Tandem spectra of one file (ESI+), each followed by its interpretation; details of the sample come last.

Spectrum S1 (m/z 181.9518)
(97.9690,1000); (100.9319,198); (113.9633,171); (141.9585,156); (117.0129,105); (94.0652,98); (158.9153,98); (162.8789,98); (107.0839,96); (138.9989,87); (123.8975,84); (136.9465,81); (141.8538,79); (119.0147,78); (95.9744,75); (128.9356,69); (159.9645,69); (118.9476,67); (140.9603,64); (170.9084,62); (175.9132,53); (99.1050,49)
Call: Likely inorganic or metal-containing ion. A better scan would help confirm this. tR 0.7 min.

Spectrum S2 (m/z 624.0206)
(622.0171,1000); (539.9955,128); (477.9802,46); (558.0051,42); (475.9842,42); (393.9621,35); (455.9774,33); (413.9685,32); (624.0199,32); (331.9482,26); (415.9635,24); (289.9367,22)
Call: Likely inorganic or metal-containing ion. A better scan would help confirm this. tR 2.7 min.

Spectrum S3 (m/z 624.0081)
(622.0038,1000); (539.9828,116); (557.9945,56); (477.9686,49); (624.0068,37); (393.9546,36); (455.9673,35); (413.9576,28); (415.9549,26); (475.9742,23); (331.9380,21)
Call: Likely inorganic or metal-containing ion. tR 2.8 min.

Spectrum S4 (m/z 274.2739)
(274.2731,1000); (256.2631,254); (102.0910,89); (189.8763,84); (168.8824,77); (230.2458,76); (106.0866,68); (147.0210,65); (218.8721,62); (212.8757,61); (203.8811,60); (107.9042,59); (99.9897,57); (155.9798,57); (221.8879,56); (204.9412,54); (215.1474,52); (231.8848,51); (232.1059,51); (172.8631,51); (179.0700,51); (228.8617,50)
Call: The ion is C16H36NO2+. tR 6.0 min.

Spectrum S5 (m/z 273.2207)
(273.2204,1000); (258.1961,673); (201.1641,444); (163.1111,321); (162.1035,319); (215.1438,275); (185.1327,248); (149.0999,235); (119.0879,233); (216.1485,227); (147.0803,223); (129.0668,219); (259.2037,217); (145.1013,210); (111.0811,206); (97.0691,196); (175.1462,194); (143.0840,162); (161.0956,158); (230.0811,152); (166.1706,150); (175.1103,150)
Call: Tentative composition C19H29O+. tR 10.8 min.
Annotated peaks: 111.0811 C7H11O+; 143.0840 C11H11+; 145.1013 C11H13+; 147.0803 C10H11O+; 161.0956 C11H13O+; 163.1111 C11H15O+; 175.1103 C12H15O+; 175.1462 C13H19+; 185.1327 C14H17+; 201.1641 C15H21+; 215.1438 C15H19O+; 259.2037 C18H27O+; 273.2204 precursor

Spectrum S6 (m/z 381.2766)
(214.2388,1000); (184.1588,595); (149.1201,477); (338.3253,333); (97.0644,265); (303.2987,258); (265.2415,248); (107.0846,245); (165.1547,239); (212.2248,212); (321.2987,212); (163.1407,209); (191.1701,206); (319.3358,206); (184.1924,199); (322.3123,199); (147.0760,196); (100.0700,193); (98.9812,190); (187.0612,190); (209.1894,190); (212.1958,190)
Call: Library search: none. Formula: undetermined. tR 14.8 min.

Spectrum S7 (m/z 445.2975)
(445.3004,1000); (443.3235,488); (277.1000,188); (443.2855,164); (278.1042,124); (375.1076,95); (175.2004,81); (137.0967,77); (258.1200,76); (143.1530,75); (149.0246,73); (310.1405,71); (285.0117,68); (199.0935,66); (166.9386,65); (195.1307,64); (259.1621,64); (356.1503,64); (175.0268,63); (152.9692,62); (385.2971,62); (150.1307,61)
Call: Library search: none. Formula: undetermined. tR 18.6 min.

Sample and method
Acquired on: maXis
Run type: blank
Method: organic extract, maXis
Title: Human dataset
Keywords: Human, Gastrointestinal tract
